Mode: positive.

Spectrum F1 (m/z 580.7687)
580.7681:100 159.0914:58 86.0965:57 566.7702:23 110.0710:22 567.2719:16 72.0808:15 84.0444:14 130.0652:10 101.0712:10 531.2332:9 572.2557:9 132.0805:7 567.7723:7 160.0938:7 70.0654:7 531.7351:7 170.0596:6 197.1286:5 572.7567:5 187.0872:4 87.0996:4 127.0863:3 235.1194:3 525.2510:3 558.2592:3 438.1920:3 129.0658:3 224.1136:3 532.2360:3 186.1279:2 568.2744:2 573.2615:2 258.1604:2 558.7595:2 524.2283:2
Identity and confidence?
Fragments with one fitting formula: 159.0914 C10H11N2+, 132.0805 C9H10N+, 130.0652 C9H8N+, 127.0863 C6H11N2O+, 110.0710 C5H8N3+, 101.0712 C4H9N2O+, 86.0965 C5H12N+, 84.0444 C4H6NO+, 72.0808 C4H10N+, 70.0654 C4H8N+. Retention 7.5 min.

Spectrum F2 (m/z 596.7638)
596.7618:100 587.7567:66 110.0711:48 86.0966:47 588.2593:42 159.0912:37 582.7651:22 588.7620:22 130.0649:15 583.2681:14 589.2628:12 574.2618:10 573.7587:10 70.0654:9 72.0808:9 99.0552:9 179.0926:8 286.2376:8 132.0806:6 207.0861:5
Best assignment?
Fragments with one fitting formula: 159.0912 C10H11N2+, 132.0806 C9H10N+, 130.0649 C9H8N+, 110.0711 C5H8N3+, 99.0552 C4H7N2O+, 86.0966 C5H12N+, 72.0808 C4H10N+, 70.0654 C4H8N+. Retention 7.5 min.

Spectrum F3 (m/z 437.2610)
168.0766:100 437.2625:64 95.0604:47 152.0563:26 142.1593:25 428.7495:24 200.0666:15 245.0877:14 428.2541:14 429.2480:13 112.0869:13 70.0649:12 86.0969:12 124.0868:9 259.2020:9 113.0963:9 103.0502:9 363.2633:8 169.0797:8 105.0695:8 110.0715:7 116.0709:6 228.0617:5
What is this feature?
Fragments with one fitting formula: 168.0766 C7H10N3O2+, 142.1593 C9H20N+, 124.0868 C6H10N3+, 116.0709 C5H10NO2+, 113.0963 C7H13O+, 112.0869 C5H10N3+, 110.0715 C5H8N3+, 105.0695 C8H9+, 103.0502 C3H7N2O2+, 95.0604 C5H7N2+, 86.0969 C5H12N+, 70.0649 C4H8N+. Retention 7.5 min.

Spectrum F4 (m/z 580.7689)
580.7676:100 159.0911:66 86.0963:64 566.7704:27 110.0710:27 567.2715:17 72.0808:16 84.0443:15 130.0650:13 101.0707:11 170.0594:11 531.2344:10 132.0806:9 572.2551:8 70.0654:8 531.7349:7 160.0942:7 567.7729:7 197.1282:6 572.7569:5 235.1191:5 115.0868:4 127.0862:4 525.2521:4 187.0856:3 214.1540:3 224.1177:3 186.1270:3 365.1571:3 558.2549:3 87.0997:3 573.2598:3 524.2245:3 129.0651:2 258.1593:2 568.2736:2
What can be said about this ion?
Fragments with one fitting formula: 159.0911 C10H11N2+, 132.0806 C9H10N+, 130.0650 C9H8N+, 127.0862 C6H11N2O+, 115.0868 C5H11N2O+, 110.0710 C5H8N3+, 101.0707 C4H9N2O+, 86.0963 C5H12N+, 84.0443 C4H6NO+, 72.0808 C4H10N+, 70.0654 C4H8N+. Retention 7.5 min.

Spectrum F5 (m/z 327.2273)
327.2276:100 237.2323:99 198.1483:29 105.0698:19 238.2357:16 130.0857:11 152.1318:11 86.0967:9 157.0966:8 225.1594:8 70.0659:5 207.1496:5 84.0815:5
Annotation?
Candidate ion formulas, none certain: C17H31N2O4+ (score 0.80, explains 74%). Under C17H31N2O4+: fragments: 237.2323 C15H29N2+, 225.1594 C12H21N2O2+, 207.1496 C12H19N2O+, 198.1483 C11H20NO2+, 157.0966 C7H13N2O2+, 130.0857 C6H12NO2+, 105.0698 C8H9+, 86.0967 C5H12N+, 84.0815 C5H10N+, 70.0659 C4H8N+. Retention 7.5 min.

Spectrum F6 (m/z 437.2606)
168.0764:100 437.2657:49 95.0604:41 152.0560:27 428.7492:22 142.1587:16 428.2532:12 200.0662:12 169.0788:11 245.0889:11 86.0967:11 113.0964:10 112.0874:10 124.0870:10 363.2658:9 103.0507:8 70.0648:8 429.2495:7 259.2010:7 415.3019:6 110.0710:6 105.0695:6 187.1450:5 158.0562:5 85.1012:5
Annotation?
Fragments with one fitting formula: 168.0764 C7H10N3O2+, 142.1587 C9H20N+, 124.0870 C6H10N3+, 113.0964 C7H13O+, 110.0710 C5H8N3+, 105.0695 C8H9+, 95.0604 C5H7N2+, 86.0967 C5H12N+, 70.0648 C4H8N+. Retention 7.5 min.

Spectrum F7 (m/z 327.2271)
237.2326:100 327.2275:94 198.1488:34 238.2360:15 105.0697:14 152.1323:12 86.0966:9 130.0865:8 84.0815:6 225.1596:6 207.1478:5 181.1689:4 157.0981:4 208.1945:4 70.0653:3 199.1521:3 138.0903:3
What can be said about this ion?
Candidate ion formulas, none certain: C17H31N2O4+ (score 0.63, explains 58%). Under C17H31N2O4+: fragment formulas: 237.2326 C15H29N2+, 225.1596 C12H21N2O2+, 198.1488 C11H20NO2+, 181.1689 C11H21N2+, 130.0865 C6H12NO2+, 105.0697 C8H9+, 86.0966 C5H12N+, 84.0815 C5H10N+. Retention 7.6 min.

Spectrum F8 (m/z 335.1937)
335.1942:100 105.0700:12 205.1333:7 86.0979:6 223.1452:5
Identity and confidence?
Ion formula probably C16H28N2NaO4+. Retention 7.6 min.
Candidates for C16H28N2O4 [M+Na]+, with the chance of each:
  CCCCCc1cc(CCNC(=O)C(O)C(C)(C)CO)on1: 12%
  CN1CC(O)COCC2OC(CC(=O)NC3CCC3)CCC21: 4%
  none of these: 84%
Annotated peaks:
  335.1942 C16H28N2NaO4+ precursor
  205.1333 C12H17N2O+ (loss of C4H11NaO3)
  105.0700 C8H9+

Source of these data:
Organism or sample type: Pseudoalteromonas
Acquired on: impact II
Study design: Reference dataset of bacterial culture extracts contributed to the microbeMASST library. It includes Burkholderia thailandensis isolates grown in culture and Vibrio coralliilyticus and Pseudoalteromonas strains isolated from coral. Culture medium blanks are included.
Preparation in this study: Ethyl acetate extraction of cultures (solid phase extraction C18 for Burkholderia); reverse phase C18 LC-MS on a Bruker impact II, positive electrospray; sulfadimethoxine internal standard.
Extract: fresh (wet) material
Material: bacterial culture from coral isolate
Keywords: microbeMAAST, Burkholderia, Virbrio
Accession: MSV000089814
